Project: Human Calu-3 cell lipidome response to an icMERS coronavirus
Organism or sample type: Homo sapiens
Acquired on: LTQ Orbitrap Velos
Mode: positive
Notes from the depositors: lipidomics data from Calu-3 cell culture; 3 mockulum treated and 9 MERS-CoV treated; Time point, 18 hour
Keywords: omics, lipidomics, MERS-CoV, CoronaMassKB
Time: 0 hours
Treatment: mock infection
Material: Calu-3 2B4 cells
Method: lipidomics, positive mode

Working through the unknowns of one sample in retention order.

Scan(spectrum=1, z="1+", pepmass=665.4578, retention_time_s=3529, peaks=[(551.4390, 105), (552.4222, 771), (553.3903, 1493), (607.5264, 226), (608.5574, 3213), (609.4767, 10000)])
Best ion formula, uncertain: C42H64O4P+. The selected precursor is its M+2 isotope peak.

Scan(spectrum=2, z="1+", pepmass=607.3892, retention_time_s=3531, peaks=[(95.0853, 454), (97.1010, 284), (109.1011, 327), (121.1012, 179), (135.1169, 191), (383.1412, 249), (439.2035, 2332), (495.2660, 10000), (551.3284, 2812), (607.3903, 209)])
Likely formula C38H55O4P ([M+H]+, ion C38H56O4P+).
Annotated peaks: 607.3903 = C38H56O4P+ (precursor); 551.3284 = C34H48O4P+ loss of C4H8; 495.2660 = C30H40O4P+ loss of C8H16; 439.2035 = C26H32O4P+ loss of C12H24; 95.0853 = C7H11+
Possible structures for C38H55O4P [M+H]+ (probability): 0.15 CC(C)(C)c1ccc(OP(=O)(Oc2ccc(C(C)(C)C)cc2C(C)(C)C)Oc2ccc(C(C)(C)C)cc2C(C)(C)C)cc1 (in silico); 0.06 (2-tert-butylphenyl) bis(2,4-ditert-butylphenyl) phosphate, CC(C)(C)c1ccc(OP(=O)(Oc2ccccc2C(C)(C)C)Oc2ccc(C(C)(C)C)cc2C(C)(C)C)c(C(C)(C)C)c1; 0.79 other

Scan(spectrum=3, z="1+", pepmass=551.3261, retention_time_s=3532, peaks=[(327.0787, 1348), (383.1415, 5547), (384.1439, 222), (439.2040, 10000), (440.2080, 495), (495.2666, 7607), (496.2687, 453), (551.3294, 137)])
[M+H]+ of C34H47O4P; best candidate, uncertain: bis(2,4-ditert-butylphenyl) phenyl phosphate, CC(C)(C)c1ccc(OP(=O)(Oc2ccccc2)Oc2ccc(C(C)(C)C)cc2C(C)(C)C)c(C(C)(C)C)c1. Class: Organic phosphoric acids and derivatives.
Annotated peaks: 551.3294 = C34H48O4P+ (precursor); 495.2666 = C30H40O4P+ loss of C4H8; 439.2040 = C26H32O4P+ loss of C8H16; 383.1415 = C22H24O4P+ loss of C12H24; 327.0787 = C18H16O4P+
Possible structures for C34H47O4P [M+H]+ (probability): 0.55 bis(2,4-ditert-butylphenyl) phenyl phosphate, CC(C)(C)c1ccc(OP(=O)(Oc2ccccc2)Oc2ccc(C(C)(C)C)cc2C(C)(C)C)c(C(C)(C)C)c1; 0.45 other
